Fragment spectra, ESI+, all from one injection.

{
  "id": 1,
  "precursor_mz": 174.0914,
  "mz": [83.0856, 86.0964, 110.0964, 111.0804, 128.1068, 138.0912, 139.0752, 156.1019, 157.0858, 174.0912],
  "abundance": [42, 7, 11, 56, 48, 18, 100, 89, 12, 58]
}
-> Low-mass fragments fit 110.0964 C7H12N+. tR 3.1 min.

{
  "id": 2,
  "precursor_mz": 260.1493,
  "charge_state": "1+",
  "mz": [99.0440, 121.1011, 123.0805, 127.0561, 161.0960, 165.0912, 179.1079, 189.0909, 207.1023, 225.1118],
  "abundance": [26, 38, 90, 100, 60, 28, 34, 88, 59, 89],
  "label": ["C5H7O2+", "", "C8H11O+", "", "C11H13O+ (loss of CH9NO4)", "C10H13O2+ (loss of C2H9NO3)", "", "C12H13O2+ (loss of H9NO3)", "C12H15O3+ (loss of 2 H2O + NH3)", "C12H17O4+ (loss of H2O + NH3)"]
}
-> Ion formula C12H22NO5+; adduct and structure open. tR 3.2 min.

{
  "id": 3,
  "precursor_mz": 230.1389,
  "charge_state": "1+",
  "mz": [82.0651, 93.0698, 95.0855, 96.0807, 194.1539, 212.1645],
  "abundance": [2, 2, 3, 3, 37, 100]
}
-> Tentative composition C11H20NO4+. A better scan would help confirm this. tR 2.7 min.

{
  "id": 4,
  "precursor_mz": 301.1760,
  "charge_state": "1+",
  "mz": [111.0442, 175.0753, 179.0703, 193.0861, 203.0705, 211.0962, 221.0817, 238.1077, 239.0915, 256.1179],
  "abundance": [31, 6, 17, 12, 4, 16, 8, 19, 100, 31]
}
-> Precursor loses C2H7N to 256.1179. Low-mass fragments fit 111.0442 C6H7O2+. tR 2.4 min.

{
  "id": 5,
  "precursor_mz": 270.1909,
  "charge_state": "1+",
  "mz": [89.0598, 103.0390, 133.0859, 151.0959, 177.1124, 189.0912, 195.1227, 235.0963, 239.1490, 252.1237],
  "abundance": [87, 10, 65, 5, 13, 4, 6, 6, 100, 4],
  "label": ["C4H9O2+", "C4H7O3+", "C6H13O3+", "C6H15O4+", "C8H17O4+ (loss of C3H11NO2)", "", "C8H19O5+ (loss of C3H9NO)", "", "C10H23O6+ (loss of CH5N)", ""]
}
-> Tentatively 2,5,8,11,14-Pentaoxahexadecan-16-ol, COCCOCCOCCOCCOCCO (C11H24O6, [M+NH4]+). A better scan would help confirm this. tR 2.5 min.
Ranked candidates for C11H24O6 [M+NH4]+: 2,5,8,11,14-Pentaoxahexadecan-16-ol, COCCOCCOCCOCCOCCO: 0.56; none of these: 0.44

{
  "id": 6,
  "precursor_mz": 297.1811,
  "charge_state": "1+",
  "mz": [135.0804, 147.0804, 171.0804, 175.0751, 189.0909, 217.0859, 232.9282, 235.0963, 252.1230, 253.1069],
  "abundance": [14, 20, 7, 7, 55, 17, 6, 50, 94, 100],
  "label": ["C9H11O+", "C10H11O+", "C12H11O+", "", "C12H13O2+", "", "", "", "C13H18NO4+ (loss of C2H7N)", ""]
}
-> Tentative composition C15H25N2O4+. Another ion of the same compound would help confirm this. tR 2.8 min.

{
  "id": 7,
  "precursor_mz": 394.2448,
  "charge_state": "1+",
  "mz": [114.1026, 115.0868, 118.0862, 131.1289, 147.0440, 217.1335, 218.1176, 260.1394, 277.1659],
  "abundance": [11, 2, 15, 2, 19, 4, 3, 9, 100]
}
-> Formula candidates: C19H32N5O4+ (100% of fragment height). If right, neutral C19H31N5O4, [M+H]+. If C19H32N5O4+: peaks explained: 277.1659 C14H21N4O2+, 260.1394 C14H18N3O2+, 147.0440 C9H7O2+, 118.0862 C5H12NO2+, 114.1026 C5H12N3+. tR 3.0 min.

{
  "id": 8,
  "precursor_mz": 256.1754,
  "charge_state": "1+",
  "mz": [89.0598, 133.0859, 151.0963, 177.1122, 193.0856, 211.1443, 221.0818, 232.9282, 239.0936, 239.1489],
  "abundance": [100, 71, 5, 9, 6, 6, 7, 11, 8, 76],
  "label": ["C4H9O2+ from *CCOCCO", "C6H13O3+ from *CCOCCOCCO", "C6H15O4+ from *OCCOCCOCCO", "C8H17O4+ from *CCOCCOCCOCCO", "", "", "", "", "", "C10H23O6+ (loss of NH3)"]
}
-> Likely pentaethylene glycol, OCCOCCOCCOCCOCCO (C10H22O6, [M+NH4]+). Likely class: Organooxygen compounds. tR 2.6 min.
Ranked candidates for C10H22O6 [M+NH4]+: pentaethylene glycol, OCCOCCOCCOCCOCCO: 0.88; none of these: 0.12

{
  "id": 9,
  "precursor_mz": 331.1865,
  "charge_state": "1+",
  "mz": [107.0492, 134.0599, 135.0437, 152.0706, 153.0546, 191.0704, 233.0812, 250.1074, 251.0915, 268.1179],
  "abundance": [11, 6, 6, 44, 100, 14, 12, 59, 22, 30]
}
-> Low-mass fragments fit 153.0546 C8H9O3+, 152.0706 C8H10NO2+, 107.0492 C7H7O+. tR 2.7 min.

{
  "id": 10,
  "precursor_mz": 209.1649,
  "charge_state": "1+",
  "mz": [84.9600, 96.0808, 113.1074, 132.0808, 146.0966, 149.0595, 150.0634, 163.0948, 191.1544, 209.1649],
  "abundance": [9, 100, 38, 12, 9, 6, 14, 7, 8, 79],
  "label": ["", "C6H10N+", "C6H13N2+ (loss of C6H8O)", "C9H10N+ (loss of C3H11NO)", "C10H12N+ (loss of C2H9NO)", "", "", "", "C12H19N2+ (loss of H2O)", "C12H21N2O+ precursor"]
}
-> Tentative composition C12H21N2O+. tR 2.5 min.

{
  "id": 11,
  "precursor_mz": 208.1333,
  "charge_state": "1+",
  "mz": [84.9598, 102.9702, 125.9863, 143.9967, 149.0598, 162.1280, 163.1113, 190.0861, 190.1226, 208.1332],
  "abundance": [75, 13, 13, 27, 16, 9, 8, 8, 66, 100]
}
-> Ion formula C12H18NO2+; adduct and structure open. A better scan would help confirm this. tR 3.1 min.

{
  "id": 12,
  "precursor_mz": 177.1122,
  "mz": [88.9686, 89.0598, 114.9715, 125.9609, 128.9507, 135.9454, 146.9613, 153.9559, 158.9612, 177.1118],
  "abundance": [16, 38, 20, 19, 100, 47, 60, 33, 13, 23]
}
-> Ion C8H17O4+, likely [M+H]+ of C8H16O4; structure open. Some main peaks are unassigned, so the spectrum may be mixed. tR 2.5 min.

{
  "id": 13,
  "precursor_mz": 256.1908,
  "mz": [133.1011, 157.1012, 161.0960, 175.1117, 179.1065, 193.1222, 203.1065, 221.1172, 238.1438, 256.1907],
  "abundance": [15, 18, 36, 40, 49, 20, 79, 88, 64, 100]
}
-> Tentative composition C14H26NO3+. tR 3.4 min.

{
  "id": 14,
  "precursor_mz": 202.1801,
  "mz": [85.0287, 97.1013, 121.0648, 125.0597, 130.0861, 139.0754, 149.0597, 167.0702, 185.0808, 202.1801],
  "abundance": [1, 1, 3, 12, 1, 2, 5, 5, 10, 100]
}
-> Tentative composition C11H24NO2+. Another ion of the same compound would help confirm this. tR 2.6 min.

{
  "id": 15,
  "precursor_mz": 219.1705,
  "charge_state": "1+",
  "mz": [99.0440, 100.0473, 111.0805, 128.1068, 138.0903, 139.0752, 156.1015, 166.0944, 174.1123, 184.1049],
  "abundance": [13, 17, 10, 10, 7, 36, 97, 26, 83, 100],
  "label": ["C5H7O2+", "", "C7H11O+", "C7H14NO+ (loss of C3H9NO2)", "", "", "C8H14NO2+ (loss of C2H9NO)", "", "C8H16NO3+ (loss of C2H7N)", ""]
}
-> Ion C10H23N2O3+, likely [M+NH4]+ of C10H19NO3; structure open. tR 3.2 min.

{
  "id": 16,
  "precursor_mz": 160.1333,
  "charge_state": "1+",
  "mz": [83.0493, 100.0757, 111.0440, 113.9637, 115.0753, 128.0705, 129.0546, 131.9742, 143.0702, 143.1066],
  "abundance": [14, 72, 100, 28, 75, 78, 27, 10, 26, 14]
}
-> Ion formula C8H18NO2+; adduct and structure open. Some main peaks are unassigned, so the spectrum may be mixed. tR 2.6 min.

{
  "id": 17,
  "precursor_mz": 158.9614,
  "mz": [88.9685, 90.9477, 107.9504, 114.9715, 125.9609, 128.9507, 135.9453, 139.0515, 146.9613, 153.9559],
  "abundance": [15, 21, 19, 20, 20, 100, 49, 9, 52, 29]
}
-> Likely inorganic or metal-containing ion. tR 2.5 min.

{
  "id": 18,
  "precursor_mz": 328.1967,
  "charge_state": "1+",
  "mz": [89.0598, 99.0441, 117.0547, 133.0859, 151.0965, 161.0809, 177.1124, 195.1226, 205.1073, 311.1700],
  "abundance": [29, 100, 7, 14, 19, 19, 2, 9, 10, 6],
  "label": ["C4H9O2+", "C5H7O2+", "C5H9O3+", "C6H13O3+", "C6H15O4+", "C7H13O4+", "", "C8H19O5+", "", "C13H27O8+ (loss of NH3)"]
}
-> Tentatively O=C(O)CCOCCOCCOCCOCCOCCO (C13H26O8, [M+NH4]+). Likely class: Carboxylic acids and derivatives. tR 3.3 min.
Ranked candidates for C13H26O8 [M+NH4]+: O=C(O)CCOCCOCCOCCOCCOCCO: 0.58; none of these: 0.42

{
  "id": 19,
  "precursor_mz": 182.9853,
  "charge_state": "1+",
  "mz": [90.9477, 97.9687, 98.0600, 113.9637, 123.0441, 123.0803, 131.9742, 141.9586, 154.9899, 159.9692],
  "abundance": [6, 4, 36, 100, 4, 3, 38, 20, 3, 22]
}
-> Likely inorganic or metal-containing ion. tR 2.4 min.

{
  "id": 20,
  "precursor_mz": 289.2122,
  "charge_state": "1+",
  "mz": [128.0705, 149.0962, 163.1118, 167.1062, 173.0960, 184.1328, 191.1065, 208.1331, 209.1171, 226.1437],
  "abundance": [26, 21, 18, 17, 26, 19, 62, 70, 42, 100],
  "label": ["C6H10NO2+", "C10H13O+", "C11H15O+", "", "", "C10H18NO2+", "", "C12H18NO2+ (loss of C2H11NO2)", "", "C12H20NO3+ (loss of C2H9NO)"]
}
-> Tentative composition C14H29N2O4+. tR 2.8 min.

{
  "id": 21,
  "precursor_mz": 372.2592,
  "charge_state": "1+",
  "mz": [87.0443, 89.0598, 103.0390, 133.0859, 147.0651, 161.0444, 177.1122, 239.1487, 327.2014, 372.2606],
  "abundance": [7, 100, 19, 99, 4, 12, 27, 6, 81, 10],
  "label": ["C4H7O2+", "C4H9O2+", "C4H7O3+", "C6H13O3+", "C6H11O4+", "C6H9O5+", "C8H17O4+", "C10H23O6+", "C14H31O8+ (loss of C2H7N)", "C16H38NO8+ precursor"]
}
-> Ion C16H38NO8+, likely [M+NH4]+ of C16H34O8; structure open. Likely class: Organooxygen compounds. tR 3.3 min.
Ranked candidates for C16H34O8 [M+NH4]+: CCOCCOCCOCCOCCOCCOCCOCCO: 0.30; CCC(O)COCCOCCOCCOCCOCCOCCO: 0.05; none of these: 0.65

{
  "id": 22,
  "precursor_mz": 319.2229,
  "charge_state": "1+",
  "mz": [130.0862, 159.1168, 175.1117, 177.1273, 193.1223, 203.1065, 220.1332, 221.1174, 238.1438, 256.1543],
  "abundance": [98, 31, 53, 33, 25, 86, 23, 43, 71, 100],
  "label": ["C6H12NO2+", "C12H15+", "C12H15O+", "C12H17O+", "C12H17O2+", "", "C13H18NO2+ (loss of C2H13NO3)", "", "C13H20NO3+ (loss of C2H11NO2)", "C13H22NO4+ (loss of C2H9NO)"]
}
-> Tentative composition C15H31N2O5+. tR 3.4 min.

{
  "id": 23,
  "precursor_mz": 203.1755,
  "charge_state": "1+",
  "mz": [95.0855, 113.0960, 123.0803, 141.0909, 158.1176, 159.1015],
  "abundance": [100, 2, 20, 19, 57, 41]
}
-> Precursor loses C2H7N to 158.1176. Low-mass fragments fit 158.1176 C8H16NO2+, 95.0855 C7H11+. tR 2.9 min.

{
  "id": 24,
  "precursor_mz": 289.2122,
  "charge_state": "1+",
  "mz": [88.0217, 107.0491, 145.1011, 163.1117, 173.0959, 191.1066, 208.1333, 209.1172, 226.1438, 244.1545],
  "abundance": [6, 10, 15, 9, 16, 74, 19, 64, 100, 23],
  "label": ["", "C7H7O+", "C11H13+", "C11H15O+", "", "", "C12H18NO2+ (loss of C2H11NO2)", "", "C12H20NO3+ (loss of C2H9NO)", "C12H22NO4+ (loss of C2H7N)"]
}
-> Tentative composition C14H29N2O4+. tR 3.2 min.

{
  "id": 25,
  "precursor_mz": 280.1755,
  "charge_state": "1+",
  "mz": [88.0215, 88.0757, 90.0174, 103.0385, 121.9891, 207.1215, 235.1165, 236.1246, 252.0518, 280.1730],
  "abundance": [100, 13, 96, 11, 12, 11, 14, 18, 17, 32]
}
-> Tentative composition C12H26NO6+. Another ion of the same compound would help confirm this. tR 3.2 min.

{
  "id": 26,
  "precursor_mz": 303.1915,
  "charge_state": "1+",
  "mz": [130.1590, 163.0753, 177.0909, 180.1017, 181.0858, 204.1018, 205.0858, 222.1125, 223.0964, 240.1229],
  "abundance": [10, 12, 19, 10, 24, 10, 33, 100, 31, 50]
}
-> Low-mass fragments fit 130.1590 C8H20N+. Formula candidates: C14H27N2O5+ (66% of fragment height). tR 3.0 min.

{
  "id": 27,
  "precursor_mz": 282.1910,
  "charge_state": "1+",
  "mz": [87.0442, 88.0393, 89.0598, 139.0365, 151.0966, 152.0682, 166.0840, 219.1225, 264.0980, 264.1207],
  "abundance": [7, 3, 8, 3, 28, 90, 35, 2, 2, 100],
  "label": ["C4H7O2+", "", "C4H9O2+", "", "C6H15O4+", "", "", "", "", ""]
}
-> Tentative composition C12H28NO6+. tR 2.9 min.
Ranked candidates for C12H24O6 [M+NH4]+: 18-Crown-6, C1COCCOCCOCCOCCOCCO1: 0.45; none of these: 0.55

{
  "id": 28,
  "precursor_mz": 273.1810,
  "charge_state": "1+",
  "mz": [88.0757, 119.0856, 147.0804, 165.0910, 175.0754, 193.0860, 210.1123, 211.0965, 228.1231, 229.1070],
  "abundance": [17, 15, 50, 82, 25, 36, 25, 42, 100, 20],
  "label": ["C4H10NO+", "C9H11+", "C10H11O+", "C10H13O2+", "", "", "C11H16NO3+ (loss of C2H9NO)", "", "C11H18NO4+ (loss of C2H7N)", ""]
}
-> Tentative composition C13H25N2O4+. tR 2.7 min.

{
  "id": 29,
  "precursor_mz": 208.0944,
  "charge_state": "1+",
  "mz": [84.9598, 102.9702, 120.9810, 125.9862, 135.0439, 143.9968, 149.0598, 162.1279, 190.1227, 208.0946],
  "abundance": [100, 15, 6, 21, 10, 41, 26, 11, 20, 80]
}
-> Ion formula C9H15NNaO3+; adduct and structure open. Another ion of the same compound would help confirm this. Some main peaks are unassigned, so the spectrum may be mixed. tR 2.8 min.

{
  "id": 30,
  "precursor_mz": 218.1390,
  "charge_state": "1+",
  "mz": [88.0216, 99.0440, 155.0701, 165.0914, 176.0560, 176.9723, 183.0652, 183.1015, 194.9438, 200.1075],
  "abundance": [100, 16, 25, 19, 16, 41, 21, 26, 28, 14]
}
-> Tentative composition C10H20NO4+. The call may need more than this one scan. tR 2.4 min.

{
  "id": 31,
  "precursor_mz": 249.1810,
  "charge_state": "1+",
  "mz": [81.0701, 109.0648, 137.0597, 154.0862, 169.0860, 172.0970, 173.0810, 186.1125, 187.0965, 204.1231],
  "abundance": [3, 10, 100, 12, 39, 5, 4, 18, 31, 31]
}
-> Tentative composition C11H25N2O4+. Another ion of the same compound would help confirm this. Some main peaks are unassigned, so the spectrum may be mixed. tR 2.6 min.

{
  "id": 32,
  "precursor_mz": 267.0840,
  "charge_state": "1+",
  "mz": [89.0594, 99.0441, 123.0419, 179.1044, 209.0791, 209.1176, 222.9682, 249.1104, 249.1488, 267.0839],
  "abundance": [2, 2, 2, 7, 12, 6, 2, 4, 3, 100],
  "label": ["C4H9O2+", "C5H7O2+", "C5H8NaO2+", "C9H16NaO2+ (loss of C2O4)", "C9H14NaO4+ (loss of C2H2O2)", "", "", "", "", "C11H16NaO6+ precursor"]
}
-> Tentative composition C11H16NaO6+. tR 3.3 min.

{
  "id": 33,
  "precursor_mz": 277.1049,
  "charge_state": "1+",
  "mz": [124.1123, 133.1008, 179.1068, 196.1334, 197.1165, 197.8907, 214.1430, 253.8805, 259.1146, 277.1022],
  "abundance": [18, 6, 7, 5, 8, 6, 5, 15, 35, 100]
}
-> Low-mass fragments fit 133.1008 C10H13+, 124.1123 C8H14N+. tR 2.5 min.

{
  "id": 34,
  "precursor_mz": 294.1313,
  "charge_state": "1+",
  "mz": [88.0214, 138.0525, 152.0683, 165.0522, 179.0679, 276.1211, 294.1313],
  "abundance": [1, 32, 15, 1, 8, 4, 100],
  "label": ["", "C5H9NNaO2+", "C6H11NNaO2+", "C7H10NaO3+", "C8H12NaO3+", "C13H19NNaO4+ (loss of H2O)", "C13H21NNaO5+ precursor"]
}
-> Tentative composition C13H21NNaO5+. tR 2.7 min.

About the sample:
Source given for the study: environmental samples
MS platform: Q Exactive
Preparation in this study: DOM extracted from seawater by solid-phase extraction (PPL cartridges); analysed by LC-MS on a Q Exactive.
Method: Q Exactive LC-MS
Setting: coral reef
Extract: solid-phase extraction (PPL)
Material: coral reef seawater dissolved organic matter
Data set: DOM - Curacao Coral Reef
MassIVE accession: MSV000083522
